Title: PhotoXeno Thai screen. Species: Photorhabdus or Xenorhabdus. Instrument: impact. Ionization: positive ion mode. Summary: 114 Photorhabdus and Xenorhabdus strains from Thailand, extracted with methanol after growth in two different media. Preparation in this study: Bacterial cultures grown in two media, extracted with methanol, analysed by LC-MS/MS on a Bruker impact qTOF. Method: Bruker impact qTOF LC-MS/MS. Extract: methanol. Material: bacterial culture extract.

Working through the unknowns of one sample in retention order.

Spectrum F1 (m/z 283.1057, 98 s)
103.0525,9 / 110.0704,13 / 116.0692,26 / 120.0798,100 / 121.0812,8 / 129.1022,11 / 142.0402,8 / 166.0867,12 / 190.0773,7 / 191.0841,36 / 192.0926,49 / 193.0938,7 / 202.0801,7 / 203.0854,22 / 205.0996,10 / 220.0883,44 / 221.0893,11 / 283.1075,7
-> Tentative composition C14H16N2NaO3+. Another ion of the same compound would help confirm this.

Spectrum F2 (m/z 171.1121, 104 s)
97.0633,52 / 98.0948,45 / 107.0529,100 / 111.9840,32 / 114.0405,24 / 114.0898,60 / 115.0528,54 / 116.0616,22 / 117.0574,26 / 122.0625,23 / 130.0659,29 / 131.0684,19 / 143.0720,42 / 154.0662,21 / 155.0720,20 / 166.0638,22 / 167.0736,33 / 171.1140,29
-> Tentative composition C8H15N2O2+. A better scan would help confirm this. Some main peaks are unassigned, so the spectrum may be mixed.

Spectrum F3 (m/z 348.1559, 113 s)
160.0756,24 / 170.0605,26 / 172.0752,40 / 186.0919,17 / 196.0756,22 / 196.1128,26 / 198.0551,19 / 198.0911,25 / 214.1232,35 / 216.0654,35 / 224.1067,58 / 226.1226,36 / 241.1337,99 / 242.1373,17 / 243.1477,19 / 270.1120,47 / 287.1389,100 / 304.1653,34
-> Reads as calcium adduct ion (CaC11H29N2O6Na+).

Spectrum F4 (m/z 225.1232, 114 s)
96.0785,10 "C6H10N+" / 97.9674,7 / 98.0610,8 "C5H8NO+" / 110.0693,7 / 113.0339,33 "C4H5N2O2+" / 113.1061,32 "C6H13N2+" / 116.0698,7 "C5H10NO2+" / 120.0799,9 / 125.0708,9 "C6H9N2O+" / 130.0486,10 "C5H8NO3+ (loss of C6H9N)" / 130.0648,9 "C9H8N+ (loss of C2H9NO3)" / 133.0754,8 "C8H9N2+ (loss of C3H8O3)" / 134.0942,10 "C9H12N+ (loss of C2H5NO3)" / 139.0850,12 "C7H11N2O+ (loss of C4H6O2)" / 141.1013,100 "C7H13N2O+ (loss of C4H4O2)" / 151.1224,8 "C9H15N2+ (loss of C2H2O3)" / 169.0972,9 "C8H13N2O2+ (loss of C3H4O)" / 181.0960,7 "C9H13N2O2+ (loss of C2H4O)"
-> Tentative composition C11H17N2O3+.

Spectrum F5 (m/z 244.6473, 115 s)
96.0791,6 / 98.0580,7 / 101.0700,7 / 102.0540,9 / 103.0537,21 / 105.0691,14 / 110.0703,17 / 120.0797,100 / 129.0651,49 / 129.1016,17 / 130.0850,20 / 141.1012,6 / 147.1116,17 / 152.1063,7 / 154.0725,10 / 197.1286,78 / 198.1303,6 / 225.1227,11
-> Formula: undetermined. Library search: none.

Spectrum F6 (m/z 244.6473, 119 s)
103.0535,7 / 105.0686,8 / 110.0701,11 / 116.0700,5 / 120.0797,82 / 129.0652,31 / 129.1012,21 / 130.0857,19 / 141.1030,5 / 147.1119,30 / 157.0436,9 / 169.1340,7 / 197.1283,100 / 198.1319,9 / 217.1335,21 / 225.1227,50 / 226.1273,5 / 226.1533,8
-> Formula: undetermined. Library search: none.

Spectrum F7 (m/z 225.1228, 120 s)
96.0796,30 "C6H10N+" / 97.0625,14 "C6H9O+" / 103.0536,8 "C8H7+" / 110.0699,11 / 113.0331,34 "C4H5N2O2+" / 113.1061,78 "C6H13N2+" / 114.0928,8 / 116.1049,11 "C6H14NO+" / 120.0805,11 / 129.0995,8 "C6H13N2O+ (loss of C5H4O2)" / 130.0495,8 "C5H8NO3+ (loss of C6H9N)" / 133.0750,11 "C8H9N2+ (loss of C3H8O3)" / 134.0957,17 "C9H12N+ (loss of C2H5NO3)" / 139.0858,14 "C7H11N2O+ (loss of C4H6O2)" / 141.1008,100 "C7H13N2O+ (loss of C4H4O2)" / 169.0975,16 "C8H13N2O2+ (loss of C3H4O)" / 183.0915,9 / 211.1081,22 "C10H15N2O3+ (loss of CH2)"
-> Tentative composition C11H17N2O3+.

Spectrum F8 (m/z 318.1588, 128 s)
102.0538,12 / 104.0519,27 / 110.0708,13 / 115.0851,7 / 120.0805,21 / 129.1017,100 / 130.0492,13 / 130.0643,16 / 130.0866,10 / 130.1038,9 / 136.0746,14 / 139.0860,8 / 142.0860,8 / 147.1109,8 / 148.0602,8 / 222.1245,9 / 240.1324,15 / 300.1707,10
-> Small ions: 115.0851 C5H11N2O+, 102.0538 C4H8NO2+. Formula: undetermined. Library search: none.
